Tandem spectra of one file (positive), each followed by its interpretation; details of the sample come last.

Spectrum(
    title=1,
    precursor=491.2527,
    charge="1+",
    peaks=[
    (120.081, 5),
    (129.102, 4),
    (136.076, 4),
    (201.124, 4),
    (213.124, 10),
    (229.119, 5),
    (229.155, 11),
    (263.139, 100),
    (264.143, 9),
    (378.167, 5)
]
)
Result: [M+H]+ of C24H34N4O7; a weak lead is CCC(C)C(NC(=O)C(N)CC(=O)O)C(=O)N1CCCC1C(=O)NC(Cc1ccccc1)C(=O)O or something close to it. Retention 2.9 min.
Peaks: 201.124 = C9H17N2O3+; 213.124 = C10H17N2O3+; 229.119 = C10H17N2O4+; 229.155 = C11H21N2O3+; 263.139 = C14H19N2O3+; 378.167 = C18H24N3O6+

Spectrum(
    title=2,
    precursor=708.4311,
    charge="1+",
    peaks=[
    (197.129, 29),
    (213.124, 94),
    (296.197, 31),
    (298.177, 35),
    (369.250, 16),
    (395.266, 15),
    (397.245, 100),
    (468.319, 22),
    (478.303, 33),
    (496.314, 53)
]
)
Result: Likely CC(C)C(NC(=O)C(NC(=O)C1CCCN1C(=O)C(N)C(C)O)C(C)C)C(=O)NC(C(=O)N1CCCC1C(=O)N1CCCC1C(=O)O)C(C)C or a close isomer (C34H57N7O9, [M+H]+). Retention 3.0 min.
Candidates for C34H57N7O9 [M+H]+, with the chance of each: CC(C)C(NC(=O)C(NC(=O)C1CCCN1C(=O)C(N)C(C)O)C(C)C)C(=O)NC(C(=O)N1CCCC1C(=O)N1CCCC1C(=O)O)C(C)C, p=0.80; not listed, p=0.20
Peaks: 197.129 = C10H17N2O2+; 213.124 = C10H17N2O3+; 296.197 = C15H26N3O3+; 298.177 = C14H24N3O4+; 395.266 = C20H35N4O4+; 397.245 = C19H33N4O5+; 496.314 = C24H42N5O6+

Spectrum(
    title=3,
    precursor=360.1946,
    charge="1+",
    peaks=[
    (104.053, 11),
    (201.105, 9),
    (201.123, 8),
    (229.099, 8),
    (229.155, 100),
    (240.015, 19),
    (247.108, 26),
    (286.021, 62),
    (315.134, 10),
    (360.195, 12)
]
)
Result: C16H30N3O4S+; most likely C16H29N3O4S as [M+H]+. No structure assigned. This scan alone may not settle the call. Retention 3.0 min.
Peaks: 104.053 = C4H10NS+; 201.105 = C9H17N2OS+; 201.123 = C9H17N2O3+; 229.155 = C11H21N2O3+; 360.195 = C16H30N3O4S+ (precursor)

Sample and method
Species: Pseudomonas sp. GV071
MS platform: Q Exactive
Study design: Bacterial isolates from Populus trees were each grown in R2A medium, and their culture supernatants were profiled by LC-MS/MS. The study surveys the metabolite output of 153 isolates, with culture medium blanks as controls.
Method: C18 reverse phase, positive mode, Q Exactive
Medium: R2A
Strain: Pseudomonas sp. GV071
Material: culture supernatant
Extract: methanol-water (1:1)
Project: Populus trees 153 microbial isolates
MassIVE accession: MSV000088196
